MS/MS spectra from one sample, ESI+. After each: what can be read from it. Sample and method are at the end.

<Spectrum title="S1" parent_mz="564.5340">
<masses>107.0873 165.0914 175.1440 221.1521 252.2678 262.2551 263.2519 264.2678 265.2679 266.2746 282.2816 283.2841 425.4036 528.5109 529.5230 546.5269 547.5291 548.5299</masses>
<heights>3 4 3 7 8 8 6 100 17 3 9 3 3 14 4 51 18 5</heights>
<ion>"" "C10H13O2+" "" "C14H21O2+" "C17H34N+" "" "" "C18H34N+" "" "" "" "" "" "C36H66NO+ loss of 2 H2O" "" "" "" ""</ion>
</Spectrum>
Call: A weak lead: Cer 36:2;O2, C36H69NO3, [M+H]+. (p = 0.57). It comes off at 642 s.

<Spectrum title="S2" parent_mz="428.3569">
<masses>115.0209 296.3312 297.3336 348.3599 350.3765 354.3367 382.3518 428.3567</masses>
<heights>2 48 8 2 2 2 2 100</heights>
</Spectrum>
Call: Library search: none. Tentative formulas, best first: C25H50NO2S+, score 0.18. It comes off at 731 s.

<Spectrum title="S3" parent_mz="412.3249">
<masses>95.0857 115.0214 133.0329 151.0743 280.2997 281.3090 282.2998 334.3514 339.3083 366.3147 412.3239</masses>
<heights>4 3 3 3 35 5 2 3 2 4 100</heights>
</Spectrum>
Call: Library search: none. Tentative formulas, best first: C24H46NO2S+, score 0.38. Small ions: 95.0857 C7H11+. It comes off at 649 s.

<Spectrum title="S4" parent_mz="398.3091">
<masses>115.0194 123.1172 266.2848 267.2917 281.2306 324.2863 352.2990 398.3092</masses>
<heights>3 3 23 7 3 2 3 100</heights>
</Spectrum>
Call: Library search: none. Tentative formulas, best first: C23H44NO2S+, score 0.11. Small ions: 123.1172 C9H15+. It comes off at 556 s.

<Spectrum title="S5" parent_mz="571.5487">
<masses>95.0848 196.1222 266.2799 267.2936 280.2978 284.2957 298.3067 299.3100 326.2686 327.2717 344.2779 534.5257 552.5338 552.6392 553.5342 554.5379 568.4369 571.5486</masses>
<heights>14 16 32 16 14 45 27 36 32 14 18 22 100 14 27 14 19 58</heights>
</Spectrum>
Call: Composition C35H72NO4+; not identified further. What was isolated is the M+1 isotope of that ion. It comes off at 800 s.

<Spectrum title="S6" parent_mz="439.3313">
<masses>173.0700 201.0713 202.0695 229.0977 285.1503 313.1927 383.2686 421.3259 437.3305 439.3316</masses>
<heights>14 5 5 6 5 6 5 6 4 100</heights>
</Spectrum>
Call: Best ion formula, uncertain: C28H43N2O2+. It comes off at 628 s.

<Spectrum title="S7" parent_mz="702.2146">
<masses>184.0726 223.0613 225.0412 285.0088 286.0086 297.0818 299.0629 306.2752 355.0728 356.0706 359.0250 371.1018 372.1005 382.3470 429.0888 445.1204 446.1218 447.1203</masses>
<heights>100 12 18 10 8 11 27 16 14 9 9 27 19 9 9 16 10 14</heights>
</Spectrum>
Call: Reads as siloxane background ion. A better scan would help confirm this. (p = 0.93). It comes off at 694 s.

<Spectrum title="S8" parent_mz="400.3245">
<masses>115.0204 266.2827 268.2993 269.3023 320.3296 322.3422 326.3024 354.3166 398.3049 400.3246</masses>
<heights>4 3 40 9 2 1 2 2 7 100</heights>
<ion>"C5H7OS+" "C18H36N+" "C18H38N+" "" "C22H42N+ loss of CH4O2S" "" "" "C22H44NS+ loss of CH2O2" "" "C23H46NO2S+ precursor"</ion>
</Spectrum>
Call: C23H46NO2S+; most likely C23H45NO2S as [M+H]+. No structure assigned. (p = 0.76). It comes off at 614 s.

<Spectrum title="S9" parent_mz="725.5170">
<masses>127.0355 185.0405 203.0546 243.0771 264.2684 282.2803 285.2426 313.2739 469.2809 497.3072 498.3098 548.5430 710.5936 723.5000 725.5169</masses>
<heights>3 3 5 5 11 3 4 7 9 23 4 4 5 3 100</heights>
<ion>"C4H8NaO3+" "" "C8H11O6+" "" "" "" "C17H33O3+" "C19H37O3+" "" "C25H46NaO8+" "" "" "" "" "C39H74NaO10+ precursor"</ion>
</Spectrum>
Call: Best ion formula, uncertain: C39H74NaO10+. (p = 0.67). It comes off at 788 s.

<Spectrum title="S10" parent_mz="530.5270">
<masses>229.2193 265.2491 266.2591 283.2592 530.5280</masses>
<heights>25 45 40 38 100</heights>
<ion>"" "C16H34NaO+" "" "" "C34H69NNaO+ precursor"</ion>
</Spectrum>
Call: C34H69NNaO+; most likely C34H69NO as [M+Na]+. No structure assigned. Another ion of the same compound would help confirm this. (p = 0.82). It comes off at 724 s.

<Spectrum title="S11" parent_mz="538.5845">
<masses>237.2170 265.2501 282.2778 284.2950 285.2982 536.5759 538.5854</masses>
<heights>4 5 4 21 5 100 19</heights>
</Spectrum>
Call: Best ion formula, uncertain: C36H74NO+. What was isolated is the M+2 isotope of that ion. (p = 0.81). It comes off at 727 s.

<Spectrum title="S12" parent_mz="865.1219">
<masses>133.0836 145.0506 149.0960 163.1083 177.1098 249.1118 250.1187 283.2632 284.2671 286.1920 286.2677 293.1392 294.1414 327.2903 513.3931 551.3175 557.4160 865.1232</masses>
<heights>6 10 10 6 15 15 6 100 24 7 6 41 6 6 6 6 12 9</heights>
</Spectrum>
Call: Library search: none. No confident formula. Small ions: 149.0960 C10H13O+, 145.0506 C7H5N4+. It comes off at 800 s.

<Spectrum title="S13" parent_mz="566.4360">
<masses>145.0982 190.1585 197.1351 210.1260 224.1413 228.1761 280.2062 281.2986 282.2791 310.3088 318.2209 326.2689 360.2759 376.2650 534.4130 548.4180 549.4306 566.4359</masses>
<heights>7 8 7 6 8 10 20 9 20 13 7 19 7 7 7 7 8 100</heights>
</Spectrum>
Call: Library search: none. No confident formula. It comes off at 801 s.

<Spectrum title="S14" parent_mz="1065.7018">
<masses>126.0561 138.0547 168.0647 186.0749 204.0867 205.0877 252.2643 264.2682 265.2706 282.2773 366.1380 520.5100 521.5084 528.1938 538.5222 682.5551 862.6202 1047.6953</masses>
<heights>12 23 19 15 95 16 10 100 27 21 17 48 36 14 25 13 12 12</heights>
<ion>"" "C7H8NO2+" "C8H10NO3+" "C8H12NO4+" "C8H14NO5+" "" "" "C18H34N+" "" "C18H36NO+" "C14H24NO10+" "" "" "" "" "" "C46H88NO13+" "C54H99N2O17+ loss of H2O"</ion>
</Spectrum>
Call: [M+H]+ of C54H100N2O18; a weak lead is CCCCCCCCCCCCCC=CC(O)C(COC1OC(CO)C(OC2OC(CO)C(O)C(OC3OC(CO)C(O)C(O)C3NC(C)=O)C2O)C(O)C1O)NC(=O)CCCCCCCCCCCCCCC or something close to it. Likely class: Sphingolipids. (p = 0.52). It comes off at 668 s.
Chance of each structure for C54H100N2O18 [M+H]+: CCCCCCCCCCCCCC=CC(O)C(COC1OC(CO)C(OC2OC(CO)C(O)C(OC3OC(CO)C(O)C(O)C3NC(C)=O)C2O)C(O)C1O)NC(=O)CCCCCCCCCCCCCCC, p=0.18 | GA2 d18:1/16:0, CCCCCCCCCCCCCC=CC(O)C(COC1OC(CO)C(OC2OC(CO)C(OC3OC(CO)C(O)C(O)C3NC(C)=O)C(O)C2O)C(O)C1O)NC(=O)CCCCCCCCCCCCCCC, p=0.17 | other, p=0.65

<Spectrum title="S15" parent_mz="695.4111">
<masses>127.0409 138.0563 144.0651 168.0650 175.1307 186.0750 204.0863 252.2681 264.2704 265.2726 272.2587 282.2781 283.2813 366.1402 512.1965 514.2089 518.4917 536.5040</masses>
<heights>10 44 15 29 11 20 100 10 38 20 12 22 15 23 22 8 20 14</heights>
<ion>"" "" "C6H10NO3+" "C8H10NO3+" "" "C8H12NO4+" "C8H14NO5+" "C17H34N+" "" "" "C16H34NO2+" "C18H36NO+" "" "C14H24NO10+" "C23H32N2O11+•" "" "" ""</ion>
</Spectrum>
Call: Best ion formula, uncertain: C36H59N2O11+. (p = 0.63). It comes off at 623 s.

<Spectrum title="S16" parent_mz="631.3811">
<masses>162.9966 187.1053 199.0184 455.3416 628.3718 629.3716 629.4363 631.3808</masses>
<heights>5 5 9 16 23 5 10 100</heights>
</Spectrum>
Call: Best ion formula, uncertain: C34H56NaO9+. It comes off at 552 s.

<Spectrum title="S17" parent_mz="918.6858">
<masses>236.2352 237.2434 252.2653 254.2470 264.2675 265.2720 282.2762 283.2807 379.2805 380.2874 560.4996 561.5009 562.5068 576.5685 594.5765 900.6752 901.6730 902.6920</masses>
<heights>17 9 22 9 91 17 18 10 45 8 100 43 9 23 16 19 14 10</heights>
<ion>"" "" "" "C16H32NO+" "C18H34N+" "" "" "" "" "" "" "" "" "C38H74NO2+" "" "C50H94NO12+ loss of H2O" "" ""</ion>
</Spectrum>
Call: C50H96NO13+; most likely C50H95NO13 as [M+H]+. No structure assigned. Likely class: Sphingolipids. (p = 0.80). It comes off at 596 s.

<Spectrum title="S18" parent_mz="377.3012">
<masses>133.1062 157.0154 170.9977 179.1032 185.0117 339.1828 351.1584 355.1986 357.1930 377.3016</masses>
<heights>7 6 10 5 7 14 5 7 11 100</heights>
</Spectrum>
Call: Best ion formula, uncertain: C22H42NaO3+. Another ion of the same compound would help confirm this. It comes off at 608 s.

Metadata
Source: Homo sapiens
Acquired on: maXis
Study design: Fecal samples from people with cystic fibrosis were profiled by LC-MS for GNPS analysis.
Sample: clinical group: cystic fibrosis; material: feces
Data set: CF Fecal study
